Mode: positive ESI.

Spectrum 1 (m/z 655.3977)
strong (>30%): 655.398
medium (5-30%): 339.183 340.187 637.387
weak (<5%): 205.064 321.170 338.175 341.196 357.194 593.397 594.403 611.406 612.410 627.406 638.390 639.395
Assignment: C40H56NaO6+; most likely C40H56O6 as [M+Na]+. No structure assigned. Retention time: 5.8 min.

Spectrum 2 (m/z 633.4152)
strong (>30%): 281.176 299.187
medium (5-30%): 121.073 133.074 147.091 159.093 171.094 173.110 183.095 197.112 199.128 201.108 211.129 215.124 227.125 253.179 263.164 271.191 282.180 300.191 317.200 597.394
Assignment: Composition C40H57O6+; not identified further. This ion alone may not settle the call. Retention time: 5.8 min.

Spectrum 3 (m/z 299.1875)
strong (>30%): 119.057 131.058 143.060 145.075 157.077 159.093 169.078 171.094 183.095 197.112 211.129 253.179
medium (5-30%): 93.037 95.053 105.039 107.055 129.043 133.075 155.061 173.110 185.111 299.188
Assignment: Low-mass fragments fit 155.061 C10H7N2+, 143.060 C9H7N2+. Retention time: 5.7 min.

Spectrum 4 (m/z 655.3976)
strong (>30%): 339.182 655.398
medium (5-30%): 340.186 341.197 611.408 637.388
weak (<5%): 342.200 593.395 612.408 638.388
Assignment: C40H56NaO6+; most likely C40H56O6 as [M+Na]+. No structure assigned. Retention time: 5.6 min.

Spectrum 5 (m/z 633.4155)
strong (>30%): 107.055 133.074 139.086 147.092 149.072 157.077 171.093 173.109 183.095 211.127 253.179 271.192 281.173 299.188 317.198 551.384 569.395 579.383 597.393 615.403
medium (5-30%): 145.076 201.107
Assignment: Composition C40H57O6+; not identified further. This ion alone may not settle the call. Some main peaks are unassigned, so the spectrum may be mixed. Retention time: 5.7 min.

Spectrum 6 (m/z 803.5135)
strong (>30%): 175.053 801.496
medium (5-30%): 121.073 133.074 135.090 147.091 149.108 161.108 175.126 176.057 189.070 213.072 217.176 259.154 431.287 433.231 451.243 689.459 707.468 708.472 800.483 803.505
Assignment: Low-mass fragments fit 149.108 C9H13N2+, 147.091 C9H11N2+. Retention time: 5.8 min.

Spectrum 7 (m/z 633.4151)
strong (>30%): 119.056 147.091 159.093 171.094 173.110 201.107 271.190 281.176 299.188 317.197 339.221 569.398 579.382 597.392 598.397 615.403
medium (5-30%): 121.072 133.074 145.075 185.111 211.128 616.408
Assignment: Composition C40H57O6+; not identified further. This ion alone may not settle the call. Some main peaks are unassigned, so the spectrum may be mixed. Retention time: 5.6 min.

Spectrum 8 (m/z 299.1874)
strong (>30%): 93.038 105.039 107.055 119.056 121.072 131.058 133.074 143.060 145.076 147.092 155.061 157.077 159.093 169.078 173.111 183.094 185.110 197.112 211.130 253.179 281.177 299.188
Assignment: Neutral losses: H2O to 281.177. Low-mass fragments fit 155.061 C10H7N2+, 147.092 C9H11N2+, 145.076 C9H9N2+, 143.060 C9H7N2+. Retention time: 5.6 min.

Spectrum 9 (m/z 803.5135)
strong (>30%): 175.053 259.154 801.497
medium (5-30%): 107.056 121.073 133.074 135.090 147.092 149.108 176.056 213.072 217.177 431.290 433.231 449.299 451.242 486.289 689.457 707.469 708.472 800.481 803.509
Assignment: Low-mass fragments fit 149.108 C9H13N2+, 147.092 C9H11N2+. Retention time: 5.8 min.

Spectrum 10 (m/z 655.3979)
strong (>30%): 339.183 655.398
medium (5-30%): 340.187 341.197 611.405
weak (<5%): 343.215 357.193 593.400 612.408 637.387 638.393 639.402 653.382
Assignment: C40H56NaO6+; most likely C40H56O6 as [M+Na]+. No structure assigned. Retention time: 5.7 min.

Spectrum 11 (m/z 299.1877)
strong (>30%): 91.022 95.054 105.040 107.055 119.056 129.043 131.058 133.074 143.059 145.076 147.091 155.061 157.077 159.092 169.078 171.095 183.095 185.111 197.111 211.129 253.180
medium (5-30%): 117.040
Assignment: Low-mass fragments fit 159.092 C10H11N2+, 157.077 C10H9N2+, 145.076 C9H9N2+. Possible markers: 159.092 (tryptophan immonium). Retention time: 5.7 min.

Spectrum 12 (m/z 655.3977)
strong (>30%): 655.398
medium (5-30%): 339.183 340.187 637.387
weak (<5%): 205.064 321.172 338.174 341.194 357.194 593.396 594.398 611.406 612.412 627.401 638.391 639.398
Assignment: C40H56NaO6+; most likely C40H56O6 as [M+Na]+. No structure assigned. Retention time: 5.8 min.

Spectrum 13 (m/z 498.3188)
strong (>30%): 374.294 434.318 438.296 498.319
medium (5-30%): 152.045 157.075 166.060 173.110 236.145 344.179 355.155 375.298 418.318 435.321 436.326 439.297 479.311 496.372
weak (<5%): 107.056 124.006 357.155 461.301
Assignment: Neutral losses: C2H4O2 to 438.296. Low-mass fragments fit 157.075 C10H9N2+, 152.045 C6H6N3O2+. Retention time: 5.8 min.

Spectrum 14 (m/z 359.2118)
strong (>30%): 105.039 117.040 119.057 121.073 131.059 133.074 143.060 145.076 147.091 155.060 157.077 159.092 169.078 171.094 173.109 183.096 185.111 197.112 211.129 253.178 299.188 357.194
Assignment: Low-mass fragments fit 159.092 C10H11N2+, 147.091 C9H11N2+, 145.076 C9H9N2+, 143.060 C9H7N2+. Possible markers: 159.092 (tryptophan immonium). Retention time: 5.7 min.

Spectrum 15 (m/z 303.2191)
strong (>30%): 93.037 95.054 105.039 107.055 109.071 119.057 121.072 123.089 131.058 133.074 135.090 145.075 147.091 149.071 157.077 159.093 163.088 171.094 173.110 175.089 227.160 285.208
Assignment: Neutral losses: H2O to 285.208. Low-mass fragments fit 147.091 C9H11N2+. Retention time: 5.6 min.

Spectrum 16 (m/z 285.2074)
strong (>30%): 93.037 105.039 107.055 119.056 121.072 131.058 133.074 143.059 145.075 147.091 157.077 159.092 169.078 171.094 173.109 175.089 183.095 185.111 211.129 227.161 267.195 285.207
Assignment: Neutral losses: H2O to 267.195. Low-mass fragments fit 157.077 C10H9N2+, 147.091 C9H11N2+. Retention time: 5.6 min.

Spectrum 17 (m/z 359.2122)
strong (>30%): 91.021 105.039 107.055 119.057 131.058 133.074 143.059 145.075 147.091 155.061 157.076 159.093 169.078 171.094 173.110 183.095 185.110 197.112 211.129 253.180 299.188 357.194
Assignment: Low-mass fragments fit 157.076 C10H9N2+, 155.061 C10H7N2+, 147.091 C9H11N2+. Retention time: 5.8 min.

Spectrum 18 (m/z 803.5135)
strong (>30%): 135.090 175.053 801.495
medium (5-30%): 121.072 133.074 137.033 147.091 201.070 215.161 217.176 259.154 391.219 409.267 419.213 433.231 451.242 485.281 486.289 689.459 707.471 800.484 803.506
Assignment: Unassigned. Retention time: 5.7 min.

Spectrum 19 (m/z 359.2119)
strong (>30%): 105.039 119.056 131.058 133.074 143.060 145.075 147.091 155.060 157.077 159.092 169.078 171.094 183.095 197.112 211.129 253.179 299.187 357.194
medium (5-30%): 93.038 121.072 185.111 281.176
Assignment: Low-mass fragments fit 147.091 C9H11N2+, 143.060 C9H7N2+. Retention time: 5.7 min.

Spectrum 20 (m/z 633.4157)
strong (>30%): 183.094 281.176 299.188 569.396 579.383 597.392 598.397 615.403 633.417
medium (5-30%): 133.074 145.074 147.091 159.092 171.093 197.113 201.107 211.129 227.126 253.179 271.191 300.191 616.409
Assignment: Composition C40H57O6+; not identified further. This ion alone may not settle the call. Some main peaks are unassigned, so the spectrum may be mixed. Retention time: 5.8 min.

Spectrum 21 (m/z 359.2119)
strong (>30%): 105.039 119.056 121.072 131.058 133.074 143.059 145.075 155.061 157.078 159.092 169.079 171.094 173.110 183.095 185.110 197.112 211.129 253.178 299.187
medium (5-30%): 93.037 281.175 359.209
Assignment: Low-mass fragments fit 159.092 C10H11N2+. Possible markers: 159.092 (tryptophan immonium). Retention time: 5.6 min.

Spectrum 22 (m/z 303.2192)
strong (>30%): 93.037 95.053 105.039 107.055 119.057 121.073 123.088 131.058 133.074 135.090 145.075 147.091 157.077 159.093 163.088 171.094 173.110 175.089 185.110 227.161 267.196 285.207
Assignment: Neutral losses: H2O to 285.207. Low-mass fragments fit 147.091 C9H11N2+. Retention time: 5.6 min.

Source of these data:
Organism: Sarcophyton glaucum
Mass spectrometer: maXis
Run details: extract: dichloromethane-methanol (1:1); genotype: clade F; method: C18 reverse phase, ESI positive, maXis; material: soft coral tissue, dried; latitude and longitude as deposited: 7.27 N, 134.53 E
Study: Sarcophyton coral samples from Palau
Keywords: coral
